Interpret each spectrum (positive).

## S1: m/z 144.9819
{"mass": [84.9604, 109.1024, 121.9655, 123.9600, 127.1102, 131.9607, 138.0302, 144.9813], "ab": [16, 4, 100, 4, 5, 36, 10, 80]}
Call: Reads as inorganic or metal-containing ion. Confidence 0.80. RT = 5.5 min

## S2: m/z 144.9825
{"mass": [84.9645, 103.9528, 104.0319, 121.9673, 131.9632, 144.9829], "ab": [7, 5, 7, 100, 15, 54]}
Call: Ion formula probably C5H2N2NaS+. This scan alone may not settle the call. Some main peaks are unassigned, so the spectrum may be mixed. RT = 5.5 min

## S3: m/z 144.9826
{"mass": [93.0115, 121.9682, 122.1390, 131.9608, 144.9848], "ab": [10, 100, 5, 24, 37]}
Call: Ion formula probably C5H2N2NaS+. This scan alone may not settle the call. Some main peaks are unassigned, so the spectrum may be mixed. RT = 5.5 min

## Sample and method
Organism: Citrus sinensis
Instrument: maXis 4G
Sample: extract: ethanol; strain: Valencia orange; material: leaf
Title: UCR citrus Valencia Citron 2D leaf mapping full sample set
